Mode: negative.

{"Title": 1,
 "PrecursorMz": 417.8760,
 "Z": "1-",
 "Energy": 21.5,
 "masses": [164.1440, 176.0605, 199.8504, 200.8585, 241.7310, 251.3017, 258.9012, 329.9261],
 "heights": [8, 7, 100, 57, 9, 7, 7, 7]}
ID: Reads as inorganic or metal-containing ion. (p = 0.80). RT = 40.2 min

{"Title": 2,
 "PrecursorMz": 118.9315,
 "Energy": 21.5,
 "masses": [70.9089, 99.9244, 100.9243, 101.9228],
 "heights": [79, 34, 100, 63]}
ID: Reads as inorganic or metal-containing ion. (p = 0.80) The spectrum may be mixed. RT = 40.2 min

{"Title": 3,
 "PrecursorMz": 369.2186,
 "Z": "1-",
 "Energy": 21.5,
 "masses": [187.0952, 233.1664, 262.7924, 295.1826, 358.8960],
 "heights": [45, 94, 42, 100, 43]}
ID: Tentative composition C22H29N2O3-. This scan alone may not settle the call. RT = 40.2 min

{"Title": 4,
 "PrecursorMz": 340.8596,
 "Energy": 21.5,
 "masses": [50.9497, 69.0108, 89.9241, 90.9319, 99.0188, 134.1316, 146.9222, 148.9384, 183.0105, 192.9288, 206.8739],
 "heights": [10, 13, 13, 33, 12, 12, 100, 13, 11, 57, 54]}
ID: Reads as inorganic or metal-containing ion. (p = 0.80). RT = 40.3 min

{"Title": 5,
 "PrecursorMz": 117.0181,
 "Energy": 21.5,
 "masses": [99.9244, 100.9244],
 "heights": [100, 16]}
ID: Reads as inorganic or metal-containing ion. This scan alone may not settle the call. (p = 0.78) The spectrum may be mixed. RT = 40.3 min

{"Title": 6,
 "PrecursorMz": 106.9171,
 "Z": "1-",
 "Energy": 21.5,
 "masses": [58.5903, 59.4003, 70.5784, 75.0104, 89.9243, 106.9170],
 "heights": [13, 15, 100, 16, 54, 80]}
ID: Reads as inorganic or metal-containing ion. This scan alone may not settle the call. (p = 0.78). RT = 40.3 min

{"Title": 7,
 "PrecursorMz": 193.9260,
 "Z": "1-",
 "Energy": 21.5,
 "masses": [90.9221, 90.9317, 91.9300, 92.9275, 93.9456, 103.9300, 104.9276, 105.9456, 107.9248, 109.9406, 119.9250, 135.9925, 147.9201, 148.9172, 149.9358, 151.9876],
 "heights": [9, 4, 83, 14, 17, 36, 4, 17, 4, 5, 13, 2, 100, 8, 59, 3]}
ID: Reads as inorganic or metal-containing ion. (p = 0.80). RT = 40.3 min

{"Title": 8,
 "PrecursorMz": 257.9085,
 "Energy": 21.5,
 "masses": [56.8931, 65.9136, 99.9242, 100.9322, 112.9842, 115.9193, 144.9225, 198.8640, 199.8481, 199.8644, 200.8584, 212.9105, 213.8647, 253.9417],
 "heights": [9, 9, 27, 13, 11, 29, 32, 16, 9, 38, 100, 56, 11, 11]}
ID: Reads as inorganic or metal-containing ion. (p = 0.80). RT = 40.3 min

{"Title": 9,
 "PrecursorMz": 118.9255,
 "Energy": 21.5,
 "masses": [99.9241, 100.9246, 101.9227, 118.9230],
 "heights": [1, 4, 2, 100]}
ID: Reads as inorganic or metal-containing ion. (p = 0.80). RT = 40.3 min

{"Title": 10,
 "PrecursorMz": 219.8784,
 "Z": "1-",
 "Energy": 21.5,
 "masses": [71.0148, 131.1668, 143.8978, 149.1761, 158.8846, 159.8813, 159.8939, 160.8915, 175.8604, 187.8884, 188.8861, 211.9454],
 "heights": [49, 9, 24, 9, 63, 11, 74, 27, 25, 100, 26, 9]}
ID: Reads as inorganic or metal-containing ion. (p = 0.80). RT = 40.3 min

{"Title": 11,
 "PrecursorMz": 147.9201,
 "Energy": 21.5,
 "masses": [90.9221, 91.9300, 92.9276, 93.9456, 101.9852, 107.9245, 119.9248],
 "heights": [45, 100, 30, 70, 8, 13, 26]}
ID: Reads as inorganic or metal-containing ion. (p = 0.80). RT = 40.4 min

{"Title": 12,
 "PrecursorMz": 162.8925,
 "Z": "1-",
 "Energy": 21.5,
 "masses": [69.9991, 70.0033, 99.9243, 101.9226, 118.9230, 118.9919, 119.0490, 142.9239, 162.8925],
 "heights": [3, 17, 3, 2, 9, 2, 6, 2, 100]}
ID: Reads as inorganic or metal-containing ion. This scan alone may not settle the call. (p = 0.78). RT = 40.4 min

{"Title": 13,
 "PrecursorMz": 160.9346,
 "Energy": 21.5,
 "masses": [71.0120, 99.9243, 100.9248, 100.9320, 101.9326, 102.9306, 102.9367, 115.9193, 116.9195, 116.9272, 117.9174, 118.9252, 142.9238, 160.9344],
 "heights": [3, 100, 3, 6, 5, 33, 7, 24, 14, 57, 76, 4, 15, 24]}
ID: Reads as inorganic or metal-containing ion. (p = 0.80) The spectrum may be mixed. RT = 40.4 min

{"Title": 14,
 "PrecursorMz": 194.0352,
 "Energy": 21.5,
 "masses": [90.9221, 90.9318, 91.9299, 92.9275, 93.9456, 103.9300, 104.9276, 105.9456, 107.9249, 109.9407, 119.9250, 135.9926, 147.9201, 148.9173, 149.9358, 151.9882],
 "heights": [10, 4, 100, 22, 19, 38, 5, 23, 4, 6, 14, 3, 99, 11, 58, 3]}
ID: Reads as inorganic or metal-containing ion. (p = 0.80) The spectrum may be mixed. RT = 40.4 min

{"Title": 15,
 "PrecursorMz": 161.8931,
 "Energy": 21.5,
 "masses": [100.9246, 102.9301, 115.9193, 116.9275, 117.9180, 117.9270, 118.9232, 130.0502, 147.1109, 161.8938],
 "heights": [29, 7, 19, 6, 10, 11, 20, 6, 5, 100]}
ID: Reads as inorganic or metal-containing ion. (p = 0.80). RT = 40.4 min

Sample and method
Source: Solanum lycopersicum
MS platform: Thermo Q Exactive Plus Orbitrap
Preparation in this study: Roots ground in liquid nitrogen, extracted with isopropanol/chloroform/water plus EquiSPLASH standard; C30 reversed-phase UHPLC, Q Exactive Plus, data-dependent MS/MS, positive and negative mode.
Material: roots
Strain: Moneymaker
Method: C30 reversed phase, negative mode
Treatment: hypoxia (48 h waterlogging)
Extract: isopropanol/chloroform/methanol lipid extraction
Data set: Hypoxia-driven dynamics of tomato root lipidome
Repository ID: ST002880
